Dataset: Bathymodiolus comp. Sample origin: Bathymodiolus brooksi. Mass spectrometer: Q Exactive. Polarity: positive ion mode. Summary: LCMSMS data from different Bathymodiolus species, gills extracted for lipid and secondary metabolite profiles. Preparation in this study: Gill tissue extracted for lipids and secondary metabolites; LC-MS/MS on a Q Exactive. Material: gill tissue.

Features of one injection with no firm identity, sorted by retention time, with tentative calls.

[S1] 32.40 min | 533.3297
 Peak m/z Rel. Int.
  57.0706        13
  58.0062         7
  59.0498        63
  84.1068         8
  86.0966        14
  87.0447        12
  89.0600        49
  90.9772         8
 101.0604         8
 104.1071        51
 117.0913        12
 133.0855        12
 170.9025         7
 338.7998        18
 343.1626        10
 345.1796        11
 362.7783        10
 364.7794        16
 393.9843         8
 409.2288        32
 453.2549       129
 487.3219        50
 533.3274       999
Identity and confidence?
Small ions: 117.0913 C6H13O2+, 104.1071 C5H14NO+, 101.0604 C5H9O2+, 89.0600 C4H9O2+, 87.0447 C4H7O2+, 86.0966 C5H12N+. No confident formula. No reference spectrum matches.

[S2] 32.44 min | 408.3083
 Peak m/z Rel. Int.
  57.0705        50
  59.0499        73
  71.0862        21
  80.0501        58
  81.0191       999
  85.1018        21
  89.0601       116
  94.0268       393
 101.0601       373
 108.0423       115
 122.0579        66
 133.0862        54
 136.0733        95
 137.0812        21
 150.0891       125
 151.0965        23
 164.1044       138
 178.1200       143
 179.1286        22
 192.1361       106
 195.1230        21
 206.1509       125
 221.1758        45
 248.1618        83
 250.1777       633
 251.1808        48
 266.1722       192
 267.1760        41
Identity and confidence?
Small ions: 133.0862 C6H13O3+, 101.0601 C5H9O2+, 89.0601 C4H9O2+, 80.0501 C5H6N+. No confident formula. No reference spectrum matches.

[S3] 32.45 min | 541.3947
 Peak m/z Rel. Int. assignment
  57.0344        78  C3H5O+
  57.0706        25
  59.0500       999  C3H7O+
  71.0862        32
  89.0603       129 C4H9O2+
  99.0809        26
 101.0601       200 C5H9O2+
 115.0758        41 C6H11O2+
 117.0912       210 C6H13O2+
 133.0858        65 C6H13O3+
 495.0916        57
 513.1038        95
Best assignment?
[M+H]+ of C27H56O10; probably PPG (9), CC(O)COC(C)COC(C)COC(C)COC(C)COC(C)COC(C)COC(C)COC(C)CO or a near isomer. Class: Organooxygen compounds. (p = 0.77).
Ranked candidates for C27H56O10 [M+H]+: PPG (9), CC(O)COC(C)COC(C)COC(C)COC(C)COC(C)COC(C)COC(C)COC(C)CO (49%); other (51%)

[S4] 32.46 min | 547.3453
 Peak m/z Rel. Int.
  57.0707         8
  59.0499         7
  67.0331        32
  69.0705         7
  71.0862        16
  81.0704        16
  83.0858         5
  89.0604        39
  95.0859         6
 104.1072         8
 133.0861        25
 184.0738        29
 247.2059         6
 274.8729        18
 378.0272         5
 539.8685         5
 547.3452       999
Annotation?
Small ions: 133.0861 C6H13O3+, 104.1072 C5H14NO+, 95.0859 C7H11+, 89.0604 C4H9O2+, 83.0858 C6H11+, 81.0704 C6H9+, 71.0862 C5H11+, 69.0705 C5H9+. No confident formula. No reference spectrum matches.

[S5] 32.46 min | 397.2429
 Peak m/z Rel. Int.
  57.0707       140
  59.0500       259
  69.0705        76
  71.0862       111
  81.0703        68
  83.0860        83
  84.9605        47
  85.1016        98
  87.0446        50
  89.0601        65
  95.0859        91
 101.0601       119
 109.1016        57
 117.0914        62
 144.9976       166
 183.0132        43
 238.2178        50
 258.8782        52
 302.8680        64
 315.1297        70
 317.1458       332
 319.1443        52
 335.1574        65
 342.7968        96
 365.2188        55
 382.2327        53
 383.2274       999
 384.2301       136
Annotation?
Small ions: 117.0914 C6H13O2+, 109.1016 C8H13+, 101.0601 C5H9O2+, 95.0859 C7H11+, 89.0601 C4H9O2+, 87.0446 C4H7O2+, 85.1016 C6H13+, 83.0860 C6H11+, 81.0703 C6H9+, 71.0862 C5H11+, 69.0705 C5H9+. No confident formula. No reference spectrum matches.

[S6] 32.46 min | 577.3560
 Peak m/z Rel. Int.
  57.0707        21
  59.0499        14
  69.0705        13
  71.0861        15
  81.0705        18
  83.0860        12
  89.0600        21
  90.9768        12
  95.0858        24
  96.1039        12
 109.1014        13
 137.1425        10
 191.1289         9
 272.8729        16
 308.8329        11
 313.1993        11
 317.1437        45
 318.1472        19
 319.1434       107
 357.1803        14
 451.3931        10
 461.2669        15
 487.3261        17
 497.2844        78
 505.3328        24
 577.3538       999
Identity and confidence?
Small ions: 109.1014 C8H13+, 95.0858 C7H11+, 89.0600 C4H9O2+, 83.0860 C6H11+, 81.0705 C6H9+, 71.0861 C5H11+, 69.0705 C5H9+. No confident formula. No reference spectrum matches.

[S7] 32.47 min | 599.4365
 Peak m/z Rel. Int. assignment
  57.0343        87  C3H5O+
  59.0499       999  C3H7O+
  87.0447        20
  89.0602        84 C4H9O2+
  90.9772        20
 101.0601       144 C5H9O2+
 115.0758        38
 117.0912       232 C6H13O2+
 333.2503        50
 343.1610        24
What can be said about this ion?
Tentatively CC(O)COC(C)COC(C)COC(C)COC(C)COCC(C)OCC(C)OCC(C)OCC(C)OCC(C)O or a related isomer (C30H62O11, [M+H]+). (p = 0.52).
Ranked candidates for C30H62O11 [M+H]+: PPG (10), CC(O)COC(C)COC(C)COC(C)COC(C)COC(C)COC(C)COC(C)COC(C)COC(C)CO (30%); CC(O)COC(C)COC(C)COC(C)COC(C)COCC(C)OCC(C)OCC(C)OCC(C)OCC(C)O (13%); other (57%)

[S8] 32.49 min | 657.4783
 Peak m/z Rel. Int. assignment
  57.0341        68  C3H5O+
  57.0709        21
  59.0500       999  C3H7O+
  86.0968        29
  87.0443        63 C4H7O2+
  89.0602        81 C4H9O2+ from *COC(C)CO
  90.9771        27
 101.0602       146 C5H9O2+
 104.1073       200
 115.0758        32
 117.0914       198 C6H13O2+
 175.1334        21
 268.2639       299
 329.3158        66
 373.2099        35
 532.3729        70
 556.2742        62
What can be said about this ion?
[M+H]+ of C33H68O12, probably PPG (11), CC(O)COC(C)COC(C)COC(C)COC(C)COC(C)COC(C)COC(C)COC(C)COC(C)COC(C)CO. Class: Organooxygen compounds. (p = 0.89).
Ranked candidates for C33H68O12 [M+H]+: PPG (11), CC(O)COC(C)COC(C)COC(C)COC(C)COC(C)COC(C)COC(C)COC(C)COC(C)COC(C)CO (89%); other (11%)

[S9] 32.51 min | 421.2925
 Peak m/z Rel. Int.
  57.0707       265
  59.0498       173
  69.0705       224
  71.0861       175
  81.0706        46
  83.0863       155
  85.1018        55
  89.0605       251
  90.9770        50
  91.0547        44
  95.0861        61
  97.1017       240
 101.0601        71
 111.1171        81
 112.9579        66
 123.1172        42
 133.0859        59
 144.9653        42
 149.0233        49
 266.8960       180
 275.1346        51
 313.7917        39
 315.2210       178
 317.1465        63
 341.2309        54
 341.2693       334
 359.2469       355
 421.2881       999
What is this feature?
Small ions: 133.0859 C6H13O3+, 123.1172 C9H15+, 111.1171 C8H15+, 101.0601 C5H9O2+, 97.1017 C7H13+, 95.0861 C7H11+, 91.0547 C7H7+, 89.0605 C4H9O2+, 85.1018 C6H13+, 83.0863 C6H11+, 71.0861 C5H11+, 69.0705 C5H9+. No confident formula. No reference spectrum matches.

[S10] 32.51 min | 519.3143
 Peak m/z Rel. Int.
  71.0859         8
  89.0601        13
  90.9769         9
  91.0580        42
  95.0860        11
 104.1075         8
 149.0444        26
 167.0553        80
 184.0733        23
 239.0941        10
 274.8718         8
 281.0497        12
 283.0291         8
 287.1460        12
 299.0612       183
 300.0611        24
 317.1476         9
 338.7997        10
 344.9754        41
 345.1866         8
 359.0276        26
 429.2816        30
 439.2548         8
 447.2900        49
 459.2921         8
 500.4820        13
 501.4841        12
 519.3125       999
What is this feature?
Reads as siloxane background ion. (p = 0.95)

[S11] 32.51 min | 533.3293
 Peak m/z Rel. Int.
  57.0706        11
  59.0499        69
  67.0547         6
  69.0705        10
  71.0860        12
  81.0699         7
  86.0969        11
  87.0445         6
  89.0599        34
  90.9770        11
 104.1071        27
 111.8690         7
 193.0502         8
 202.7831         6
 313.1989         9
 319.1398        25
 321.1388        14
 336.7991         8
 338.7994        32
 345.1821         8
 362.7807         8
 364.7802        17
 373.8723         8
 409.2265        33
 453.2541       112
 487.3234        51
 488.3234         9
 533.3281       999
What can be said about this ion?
Best ion formula, uncertain: C23H45N6O8+. The call may need more than this one scan.

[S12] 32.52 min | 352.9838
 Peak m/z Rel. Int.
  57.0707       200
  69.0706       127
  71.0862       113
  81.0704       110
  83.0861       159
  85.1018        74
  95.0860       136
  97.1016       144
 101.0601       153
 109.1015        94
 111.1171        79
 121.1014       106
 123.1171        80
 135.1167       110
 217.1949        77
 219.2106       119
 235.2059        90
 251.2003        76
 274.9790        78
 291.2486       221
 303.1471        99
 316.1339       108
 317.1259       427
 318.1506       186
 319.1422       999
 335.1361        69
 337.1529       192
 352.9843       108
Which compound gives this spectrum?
Small ions: 123.1171 C9H15+, 121.1014 C9H13+, 111.1171 C8H15+, 109.1015 C8H13+, 101.0601 C5H9O2+, 97.1016 C7H13+, 95.0860 C7H11+, 85.1018 C6H13+, 83.0861 C6H11+, 81.0704 C6H9+, 71.0862 C5H11+. No confident formula. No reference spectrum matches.

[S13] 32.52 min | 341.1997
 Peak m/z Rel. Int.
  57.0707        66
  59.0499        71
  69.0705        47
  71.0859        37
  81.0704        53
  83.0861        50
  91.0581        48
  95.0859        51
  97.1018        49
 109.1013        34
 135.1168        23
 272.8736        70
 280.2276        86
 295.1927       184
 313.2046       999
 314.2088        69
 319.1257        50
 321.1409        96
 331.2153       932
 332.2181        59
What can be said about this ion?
Small ions: 95.0859 C7H11+, 83.0861 C6H11+, 81.0704 C6H9+. No confident formula. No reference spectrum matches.

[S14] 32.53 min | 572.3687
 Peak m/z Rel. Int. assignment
  59.0500       210  C3H7O+
  71.0862        42  C5H11+
  86.0970       193 C5H12N+
  89.0602        94
 101.0602        44 C5H9O2+
 104.1074       983 C5H14NO+
 117.0913        61 C6H13O2+
 131.0708        21
 133.0860        25
 146.9818       264 C2H5NaO4P+
 357.1781        50
 367.3214       104 C23H43O3+
 469.2678        25
 513.2952       999
 514.2986        98
Annotation?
The ion is C28H56NNaO7P+. Class: Glycerophospholipids. (p = 0.99)

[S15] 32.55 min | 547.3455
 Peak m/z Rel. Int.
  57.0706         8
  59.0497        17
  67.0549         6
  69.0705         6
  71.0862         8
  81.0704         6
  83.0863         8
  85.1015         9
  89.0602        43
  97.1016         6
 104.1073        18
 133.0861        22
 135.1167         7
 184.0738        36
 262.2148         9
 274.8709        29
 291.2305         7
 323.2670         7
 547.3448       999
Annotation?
Small ions: 133.0861 C6H13O3+, 104.1073 C5H14NO+, 97.1016 C7H13+, 89.0602 C4H9O2+, 85.1015 C6H13+, 83.0863 C6H11+, 81.0704 C6H9+, 71.0862 C5H11+, 69.0705 C5H9+, 67.0549 C5H7+, 59.0497 C3H7O+. No confident formula. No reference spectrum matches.

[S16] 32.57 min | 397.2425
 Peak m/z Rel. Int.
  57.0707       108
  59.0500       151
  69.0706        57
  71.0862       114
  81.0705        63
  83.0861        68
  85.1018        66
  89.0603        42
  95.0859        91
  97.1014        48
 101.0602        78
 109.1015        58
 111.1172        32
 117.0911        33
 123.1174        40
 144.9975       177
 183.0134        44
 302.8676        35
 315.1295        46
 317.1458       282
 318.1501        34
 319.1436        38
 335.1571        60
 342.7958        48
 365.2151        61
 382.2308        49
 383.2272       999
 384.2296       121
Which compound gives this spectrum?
Small ions: 109.1015 C8H13+, 101.0602 C5H9O2+, 95.0859 C7H11+, 85.1018 C6H13+, 83.0861 C6H11+, 81.0705 C6H9+, 71.0862 C5H11+. No confident formula. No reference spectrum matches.

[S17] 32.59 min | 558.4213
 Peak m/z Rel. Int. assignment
  57.0343        91  C3H5O+
  59.0499       999  C3H7O+
  89.0600        45 C4H9O2+
  99.0805        22
 101.0601        20
 115.0757        62 C6H11O2+
 117.0913       336 C6H13O2+
 175.1332        64 C9H19O3+
Best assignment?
[M+NH4]+ of C27H56O10; best candidate, uncertain: PPG (9), CC(O)COC(C)COC(C)COC(C)COC(C)COC(C)COC(C)COC(C)COC(C)CO. Class: Organooxygen compounds. (p = 0.59).
Ranked candidates for C27H56O10 [M+NH4]+: PPG (9), CC(O)COC(C)COC(C)COC(C)COC(C)COC(C)COC(C)COC(C)COC(C)CO (59%); other (41%)

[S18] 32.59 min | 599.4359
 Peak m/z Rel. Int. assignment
  57.0343        87  C3H5O+
  59.0499       999  C3H7O+
  85.1019        21
  87.0448        23
  89.0603        89 C4H9O2+
  90.9771        38
 101.0602       242 C5H9O2+
 115.0761        31
 117.0913       189 C6H13O2+
 133.0862        31
 175.1335        21
 329.1779        33
 333.2495       113
 343.1620        28
Best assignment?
Tentatively CC(O)COC(C)COC(C)COC(C)COC(C)COCC(C)OCC(C)OCC(C)OCC(C)OCC(C)O or a related isomer (C30H62O11, [M+H]+). Class: Organooxygen compounds. (p = 0.52).
Ranked candidates for C30H62O11 [M+H]+: PPG (10), CC(O)COC(C)COC(C)COC(C)COC(C)COC(C)COC(C)COC(C)COC(C)COC(C)CO (30%); CC(O)COC(C)COC(C)COC(C)COC(C)COCC(C)OCC(C)OCC(C)OCC(C)OCC(C)O (13%); other (57%)

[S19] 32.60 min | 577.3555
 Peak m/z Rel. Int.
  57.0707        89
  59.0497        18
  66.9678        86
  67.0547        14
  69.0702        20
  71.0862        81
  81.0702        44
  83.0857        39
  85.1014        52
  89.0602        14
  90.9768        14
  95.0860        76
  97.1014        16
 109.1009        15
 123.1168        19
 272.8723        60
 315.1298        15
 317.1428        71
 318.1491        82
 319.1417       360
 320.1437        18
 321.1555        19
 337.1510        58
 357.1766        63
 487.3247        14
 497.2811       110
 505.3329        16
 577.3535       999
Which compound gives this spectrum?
Small ions: 123.1168 C9H15+, 95.0860 C7H11+, 85.1014 C6H13+, 83.0857 C6H11+, 81.0702 C6H9+, 71.0862 C5H11+, 69.0702 C5H9+. No confident formula. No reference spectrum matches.
